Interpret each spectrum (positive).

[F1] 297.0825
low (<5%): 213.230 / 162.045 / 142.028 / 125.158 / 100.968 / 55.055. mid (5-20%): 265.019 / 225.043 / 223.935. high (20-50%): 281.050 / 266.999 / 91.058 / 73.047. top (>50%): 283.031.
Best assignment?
Reads as iron adduct ion (FeC10H25O4S+). (p = 0.68). Elutes at 5.2 min.

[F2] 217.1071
low (<5%): 199.096 / 191.037 / 180.207 / 177.923 / 85.065 [C5H9O+] / 83.086. mid (5-20%): 193.947 / 129.055 [C6H9O3+ loss of C4H8O2] / 127.076 [C7H11O2+ loss of C3H6O3] / 89.060 [C4H9O2+] / 89.024 [C3H5O3+] / 87.044 [C4H7O2+] / 55.055 [C4H7+]. high (20-50%): 101.060 [C5H9O2+] / 83.050 [C5H7O+]. top (>50%): 217.106 [C10H17O5+ precursor] / 173.081 [C8H13O4+ loss of C2H4O] / 155.070 [C8H11O3+ loss of C2H6O2] / 111.044 [C6H7O2+].
What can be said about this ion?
Tentatively Lactone G (AA-DEG), O=C1CCCCC(=O)OCCOCCO1 (C10H16O5, [M+H]+). (p = 0.62). Elutes at 4.1 min.
Possible structures for C10H16O5 [M+H]+ (probability): 0.62 Lactone G (AA-DEG), O=C1CCCCC(=O)OCCOCCO1 | 0.38 other

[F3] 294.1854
low (<5%): 233.132 / 229.102 / 203.086 / 153.070 / 117.070 / 115.055 [C9H7+]. mid (5-20%): 294.185 [C20H24NO+ precursor] / 215.086 / 205.101 [C16H13+ loss of C4H11NO] / 191.086 [C15H11+] / 84.081 [C5H10N+]. high (20-50%): 231.117 [C18H15+ loss of C2H9NO] / 216.093 [C17H12+•]. top (>50%): 276.175 [C20H22N+ loss of H2O] / 58.066 [C3H8N+ dimethyliminium].
Which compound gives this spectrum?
[M+H]+ of C20H23NO, probably E-10-Hydroxyamitriptyline, CN(C)CCC=C1c2ccccc2CC(O)c2ccccc21. Likely class: Dibenzocycloheptenes. (p = 0.72). Elutes at 5.0 min.
Possible structures for C20H23NO [M+H]+ (probability): 0.72 E-10-Hydroxyamitriptyline, CN(C)CCC=C1c2ccccc2CC(O)c2ccccc21 | 0.05 CN(C)CCCC1(O)c2ccccc2C=Cc2ccccc21 | 0.23 other

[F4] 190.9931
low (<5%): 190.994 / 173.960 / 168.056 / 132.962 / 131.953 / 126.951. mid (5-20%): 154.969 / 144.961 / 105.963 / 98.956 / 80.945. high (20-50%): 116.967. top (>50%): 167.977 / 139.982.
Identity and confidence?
Likely inorganic or metal-containing ion. (p = 0.80). Elutes at 4.7 min.

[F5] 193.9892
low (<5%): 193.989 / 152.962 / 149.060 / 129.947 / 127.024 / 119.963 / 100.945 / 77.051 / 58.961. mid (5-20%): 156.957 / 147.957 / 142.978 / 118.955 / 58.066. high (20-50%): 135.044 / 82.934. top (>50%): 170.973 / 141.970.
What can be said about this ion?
Likely inorganic or metal-containing ion. (p = 0.80). Elutes at 4.9 min.

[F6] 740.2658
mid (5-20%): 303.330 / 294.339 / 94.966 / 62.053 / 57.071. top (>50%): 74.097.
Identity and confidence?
Small ions: 74.097 C4H12N+, 57.071 C4H9+. No formula scored well. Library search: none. Elutes at 4.6 min.

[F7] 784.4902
mid (5-20%): 708.539 / 568.621 / 251.000 / 223.933 / 208.146 / 177.111 / 122.146 / 57.890. high (20-50%): 133.086 [C6H13O3+] / 87.044 [C4H7O2+]. top (>50%): 89.060 [C4H9O2+].
Annotation?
[M+NH4]+ of C34H70O18, probably HO-PEG17-OH, OCCOCCOCCOCCOCCOCCOCCOCCOCCOCCOCCOCCOCCOCCOCCOCCOCCO. Likely class: Organooxygen compounds. (p = 0.85). Elutes at 4.4 min.
Possible structures for C34H70O18 [M+NH4]+ (probability): 0.85 HO-PEG17-OH, OCCOCCOCCOCCOCCOCCOCCOCCOCCOCCOCCOCCOCCOCCOCCOCCOCCO | 0.15 other

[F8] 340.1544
low (<5%): 223.945 / 223.923 / 220.919 / 110.872 / 93.912 / 77.108. mid (5-20%): 340.154 [C20H22NO4+ precursor] / 322.142 / 239.070 / 179.085 [C14H11+] / 74.097 [C4H12N+]. high (20-50%): 102.092 [C5H12NO+]. top (>50%): 58.066 [C3H8N+].
Annotation?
C20H22NO4+; most likely C20H21NO4 as [M+H]+. No structure assigned. (p = 0.87). Elutes at 5.0 min.
Possible structures for C20H21NO4 [M+H]+ (probability): 0.45 CN(C)CC(O)COc1ccc2c(=O)cc(-c3ccccc3)oc2c1 | 0.55 other

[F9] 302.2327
low (<5%): 165.968 / 83.882. mid (5-20%): 262.042 / 223.928 / 211.227 / 155.106 / 132.853 / 118.087 [C5H12NO2+] / 97.065 [C6H9O+] / 95.086 [C7H11+] / 81.071 [C6H9+] / 71.050 [C4H7O+] / 58.067. high (20-50%): 302.234 [C16H32NO4+ precursor] / 74.097 [C4H12N+]. top (>50%): 197.154 [C12H21O2+].
Identity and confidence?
Ion formula probably C16H32NO4+. (p = 0.87). Elutes at 5.0 min.

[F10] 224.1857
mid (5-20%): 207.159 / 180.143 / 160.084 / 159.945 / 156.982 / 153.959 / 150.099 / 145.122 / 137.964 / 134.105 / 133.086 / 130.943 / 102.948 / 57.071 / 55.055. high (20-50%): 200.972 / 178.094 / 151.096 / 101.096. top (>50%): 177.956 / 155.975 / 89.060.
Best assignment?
[M+NH4]+ of C10H22O4, probably Triethylene glycol monobutyl ether, CCCCOCCOCCOCCO. Much of the strong signal is not assigned to this ion. Elutes at 4.5 min.

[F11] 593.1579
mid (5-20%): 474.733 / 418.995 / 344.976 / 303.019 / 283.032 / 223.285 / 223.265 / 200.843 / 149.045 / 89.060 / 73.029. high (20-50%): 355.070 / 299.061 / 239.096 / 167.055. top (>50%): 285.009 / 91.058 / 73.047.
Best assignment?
Likely siloxane background ion. (p = 0.95). Elutes at 4.3 min.

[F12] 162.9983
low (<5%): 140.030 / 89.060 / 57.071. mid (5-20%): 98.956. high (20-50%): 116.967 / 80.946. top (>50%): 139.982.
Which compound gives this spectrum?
Likely inorganic or metal-containing ion. (p = 0.80). Elutes at 4.5 min.

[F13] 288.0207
low (<5%): 133.018 / 111.064 / 110.060 / 66.043 / 65.039. mid (5-20%): 288.020 [C10H11ClN3O3S+ precursor] / 159.010 [C4H5N3O2S+•] / 158.007 / 132.014 / 93.053 / 92.050 [C6H6N+] / 69.053 / 68.050 [C4H6N+]. high (20-50%): 109.048 / 108.045 [C6H6NO+]. top (>50%): 157.015 / 156.011 [C6H6NO2S+].
Annotation?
Composition C10H11ClN3O3S+; not identified further. (p = 0.94). Elutes at 4.1 min.

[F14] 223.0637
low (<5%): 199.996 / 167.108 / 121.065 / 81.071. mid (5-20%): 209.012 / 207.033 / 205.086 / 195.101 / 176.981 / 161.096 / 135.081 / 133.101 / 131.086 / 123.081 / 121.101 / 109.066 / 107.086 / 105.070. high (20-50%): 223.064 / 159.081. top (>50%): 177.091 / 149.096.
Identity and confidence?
Small ions: 131.086 C10H11+, 109.066 C7H9O+, 107.086 C8H11+, 105.070 C8H9+. No formula scored well. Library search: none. Elutes at 4.7 min.

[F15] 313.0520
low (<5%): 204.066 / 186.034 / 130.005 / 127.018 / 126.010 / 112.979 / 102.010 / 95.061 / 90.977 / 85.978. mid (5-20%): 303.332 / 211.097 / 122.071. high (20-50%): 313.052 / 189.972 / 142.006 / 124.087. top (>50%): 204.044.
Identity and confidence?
Composition C12H14ClN4O2S+; not identified further. Elutes at 5.0 min.

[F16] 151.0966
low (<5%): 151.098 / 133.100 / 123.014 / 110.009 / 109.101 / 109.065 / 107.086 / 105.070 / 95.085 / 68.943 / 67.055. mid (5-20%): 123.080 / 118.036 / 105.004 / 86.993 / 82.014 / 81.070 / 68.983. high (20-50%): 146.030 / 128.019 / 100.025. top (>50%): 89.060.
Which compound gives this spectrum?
Composition C6H15O4+; not identified further. Possibly formed in the source. Much of the strong signal is not assigned to this ion. Elutes at 4.5 min.

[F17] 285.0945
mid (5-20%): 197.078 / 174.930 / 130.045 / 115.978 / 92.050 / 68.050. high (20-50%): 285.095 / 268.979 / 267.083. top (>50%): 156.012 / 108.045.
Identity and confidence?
Composition C11H18NaO7+; not identified further. This ion alone may not settle the call. Much of the strong signal is not assigned to this ion. Elutes at 4.6 min.

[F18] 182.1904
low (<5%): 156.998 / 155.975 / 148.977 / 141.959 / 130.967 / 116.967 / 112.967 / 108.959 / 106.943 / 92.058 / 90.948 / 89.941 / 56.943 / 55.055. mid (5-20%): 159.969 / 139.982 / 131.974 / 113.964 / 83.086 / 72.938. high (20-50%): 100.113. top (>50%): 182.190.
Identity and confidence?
Composition C12H24N+; not identified further. Elutes at 4.1 min.

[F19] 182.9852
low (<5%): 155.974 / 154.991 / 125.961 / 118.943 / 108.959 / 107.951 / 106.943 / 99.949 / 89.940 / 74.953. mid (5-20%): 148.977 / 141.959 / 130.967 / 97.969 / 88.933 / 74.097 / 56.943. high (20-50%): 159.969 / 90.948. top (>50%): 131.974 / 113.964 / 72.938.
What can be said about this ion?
Likely inorganic or metal-containing ion. (p = 0.80). Elutes at 4.3 min.

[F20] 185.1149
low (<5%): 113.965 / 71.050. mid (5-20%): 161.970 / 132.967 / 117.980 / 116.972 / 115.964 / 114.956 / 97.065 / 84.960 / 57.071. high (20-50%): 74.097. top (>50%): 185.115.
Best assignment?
Small ions: 57.071 C4H9+. No formula scored well. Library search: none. Elutes at 4.2 min.

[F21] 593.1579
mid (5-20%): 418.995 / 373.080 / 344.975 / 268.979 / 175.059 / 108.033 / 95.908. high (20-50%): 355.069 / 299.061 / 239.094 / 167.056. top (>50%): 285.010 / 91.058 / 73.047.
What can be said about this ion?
Likely siloxane background ion. (p = 0.95). Elutes at 4.9 min.

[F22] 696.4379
low (<5%): 364.430 / 175.096 / 120.028. mid (5-20%): 303.328 / 217.151 / 217.125 / 177.112 [C8H17O4+] / 87.045 [C4H7O2+]. high (20-50%): 133.086 [C6H13O3+]. top (>50%): 89.060 [C4H9O2+].
Which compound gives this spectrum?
[M+NH4]+ of C30H62O16, probably HO-PEG15-OH, OCCOCCOCCOCCOCCOCCOCCOCCOCCOCCOCCOCCOCCOCCOCCO. Likely class: Organooxygen compounds. (p = 0.88). Elutes at 4.1 min.
Possible structures for C30H62O16 [M+NH4]+ (probability): 0.88 HO-PEG15-OH, OCCOCCOCCOCCOCCOCCOCCOCCOCCOCCOCCOCCOCCOCCOCCO | 0.12 other

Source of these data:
Mass spectrometer: Q Exactive HF
Preparation in this study: Venom samples analysed native or reduced with TCEP; top-down LC-MS/MS on Q Exactive HF.
Run type: pooled QC
Project: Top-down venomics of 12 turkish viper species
Keywords: Venom, Top-down proteomics, Top-down venomics
MassIVE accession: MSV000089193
